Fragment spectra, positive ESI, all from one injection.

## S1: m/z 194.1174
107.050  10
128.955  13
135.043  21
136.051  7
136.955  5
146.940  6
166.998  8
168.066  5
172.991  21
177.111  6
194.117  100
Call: Ion formula probably C11H16NO2+. It comes off at 0.5 min.

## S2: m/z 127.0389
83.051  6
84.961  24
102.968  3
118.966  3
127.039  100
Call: Reads as inorganic or metal-containing ion. (p = 0.80). It comes off at 0.6 min.

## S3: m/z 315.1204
102.094  4
105.035  14 C7H5O+ benzoyl
149.060  100 C9H9O2+
150.063  14
177.127  5
218.993  4
232.875  5
246.045  5
252.881  6
257.099  6
275.270  6
293.205  5
300.155  4
Call: [M+H]+ of C18H18O5, probably Diethylene glycol dibenzoate, O=C(OCCOCCOC(=O)c1ccccc1)c1ccccc1. A better scan would help confirm this. (p = 0.84). It comes off at 0.7 min.
Possible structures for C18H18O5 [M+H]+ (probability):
84% Diethylene glycol dibenzoate, O=C(OCCOCCOC(=O)c1ccccc1)c1ccccc1
16% other

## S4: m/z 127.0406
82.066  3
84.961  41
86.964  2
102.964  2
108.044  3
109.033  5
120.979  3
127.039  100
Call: Reads as inorganic or metal-containing ion. (p = 0.80). It comes off at 1.0 min.

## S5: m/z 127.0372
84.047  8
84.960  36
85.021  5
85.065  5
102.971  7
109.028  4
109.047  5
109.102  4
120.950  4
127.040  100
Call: Reads as inorganic or metal-containing ion. A better scan would help confirm this. (p = 0.53). It comes off at 1.1 min.

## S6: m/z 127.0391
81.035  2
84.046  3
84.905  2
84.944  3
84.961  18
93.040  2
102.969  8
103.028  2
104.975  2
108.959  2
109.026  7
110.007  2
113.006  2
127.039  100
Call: Ion formula probably C6H7O3+. It comes off at 1.3 min.

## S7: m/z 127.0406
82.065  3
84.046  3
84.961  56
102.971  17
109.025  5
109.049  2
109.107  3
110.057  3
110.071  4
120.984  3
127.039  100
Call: Reads as inorganic or metal-containing ion. (p = 0.80). It comes off at 1.4 min.

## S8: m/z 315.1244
84.963  5
105.032  6
149.020  12
149.060  100 C9H9O2+
150.063  10
160.995  6
171.033  4
175.908  4
199.060  5 C9H11O5+
201.007  7
227.052  5
233.231  5
245.068  5
249.991  10
256.172  5
266.947  10
276.952  6
286.848  6
287.153  6
297.229  4
303.860  4
313.101  5
313.335  6
Call: [M+H]+ of C18H18O5, probably Diethylene glycol dibenzoate, O=C(OCCOCCOC(=O)c1ccccc1)c1ccccc1. A better scan would help confirm this. (p = 0.83). It comes off at 1.7 min.
Possible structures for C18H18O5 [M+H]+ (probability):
83% Diethylene glycol dibenzoate, O=C(OCCOCCOC(=O)c1ccccc1)c1ccccc1
17% other

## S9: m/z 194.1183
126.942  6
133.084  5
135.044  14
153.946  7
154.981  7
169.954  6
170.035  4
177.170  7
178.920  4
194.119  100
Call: Ion formula probably C11H16NO2+. It comes off at 1.7 min.

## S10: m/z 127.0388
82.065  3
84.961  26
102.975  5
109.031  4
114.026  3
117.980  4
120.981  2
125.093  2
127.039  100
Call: Reads as inorganic or metal-containing ion. (p = 0.80). It comes off at 1.8 min.

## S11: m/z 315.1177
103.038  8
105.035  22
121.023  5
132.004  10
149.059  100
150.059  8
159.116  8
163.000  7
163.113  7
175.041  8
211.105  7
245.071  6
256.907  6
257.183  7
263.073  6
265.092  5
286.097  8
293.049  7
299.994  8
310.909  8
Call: Small ions: 163.113 C11H15O+, 103.038 C4H7O3+. It comes off at 1.8 min.

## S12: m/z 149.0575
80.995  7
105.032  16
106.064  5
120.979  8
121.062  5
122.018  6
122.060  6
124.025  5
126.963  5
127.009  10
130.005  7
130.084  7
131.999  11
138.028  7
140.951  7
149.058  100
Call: Ion formula probably C7H10NaO2+. A better scan would help confirm this. It comes off at 1.9 min.

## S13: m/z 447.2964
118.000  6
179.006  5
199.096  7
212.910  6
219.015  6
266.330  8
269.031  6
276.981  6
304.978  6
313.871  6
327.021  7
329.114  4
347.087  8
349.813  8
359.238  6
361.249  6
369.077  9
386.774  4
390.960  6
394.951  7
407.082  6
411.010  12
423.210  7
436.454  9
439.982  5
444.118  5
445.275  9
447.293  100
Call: Ion formula probably C21H44NaO8+. This ion alone may not settle the call. It comes off at 3.9 min.

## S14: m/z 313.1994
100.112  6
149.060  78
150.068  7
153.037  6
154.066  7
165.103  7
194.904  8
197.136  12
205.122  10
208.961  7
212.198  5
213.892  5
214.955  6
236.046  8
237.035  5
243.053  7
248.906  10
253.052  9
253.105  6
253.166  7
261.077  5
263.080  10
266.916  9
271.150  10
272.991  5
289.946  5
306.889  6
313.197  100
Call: Small ions: 100.112 C6H14N+. It comes off at 4.0 min.

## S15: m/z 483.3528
99.081  7 C6H11O+
117.091  100 C6H13O2+
118.056  10
118.097  8
141.935  7
145.070  9
175.135  69
176.136  6
185.005  8
186.949  8
194.984  6
220.031  11
231.049  8
231.159  7 C12H23O4+
233.176  12 C12H25O4+
256.893  8
264.859  6
297.180  7
301.067  6
374.864  11
378.942  7
382.250  8
428.981  8
430.982  8
432.949  7
439.021  8
453.809  7
483.352  12 precursor
Call: [M+H]+ of C24H50O9, probably PPG (8), CC(O)COC(C)COC(C)COC(C)COC(C)COC(C)COC(C)COC(C)CO. Class: Organooxygen compounds. (p = 0.83). It comes off at 4.3 min.
Possible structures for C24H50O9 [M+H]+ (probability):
83% PPG (8), CC(O)COC(C)COC(C)COC(C)COC(C)COC(C)COC(C)COC(C)CO
5% CC(O)COC(C)COC(C)COC(C)COCC(C)OCC(C)OCC(C)OCC(C)O
12% other

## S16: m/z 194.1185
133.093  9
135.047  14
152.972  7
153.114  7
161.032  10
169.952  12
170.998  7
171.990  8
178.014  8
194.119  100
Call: Ion formula probably C11H16NO2+. A better scan would help confirm this. It comes off at 4.4 min.

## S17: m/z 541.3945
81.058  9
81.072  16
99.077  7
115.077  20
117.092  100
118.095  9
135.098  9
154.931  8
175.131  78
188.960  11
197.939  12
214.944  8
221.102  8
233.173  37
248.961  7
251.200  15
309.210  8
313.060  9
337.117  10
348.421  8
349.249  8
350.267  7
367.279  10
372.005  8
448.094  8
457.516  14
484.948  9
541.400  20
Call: C27H56O10, seen as [M+H]+; assigned to PPG (9), CC(O)COC(C)COC(C)COC(C)COC(C)COC(C)COC(C)COC(C)COC(C)CO. It comes off at 4.6 min.

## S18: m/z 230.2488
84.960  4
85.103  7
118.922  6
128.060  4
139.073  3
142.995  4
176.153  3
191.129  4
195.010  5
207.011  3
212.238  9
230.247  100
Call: Ion formula probably C14H32NO+. It comes off at 4.7 min.

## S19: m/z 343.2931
95.016  6
132.940  6
147.019  5
149.060  6 C9H9O2+
161.064  8
163.140  5
170.865  6
171.033  8
184.989  7
191.141  9
194.035  4
240.232  100 C15H30NO+
241.234  21
246.988  5
250.951  6
254.940  7
282.131  6
287.010  4
291.137  6
299.917  10
300.197  9
300.928  5
304.269  5
309.870  5
327.015  6
Call: Ion formula probably C19H39N2O3+. Class: Carboxylic acids and derivatives. A better scan would help confirm this. (p = 0.90). It comes off at 4.7 min.

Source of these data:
Acquired on: impact
Study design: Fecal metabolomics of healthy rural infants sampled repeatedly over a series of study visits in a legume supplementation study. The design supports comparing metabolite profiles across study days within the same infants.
Run type: blank
Method: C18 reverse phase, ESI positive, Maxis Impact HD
Study: Malawi Legume Study
Accession: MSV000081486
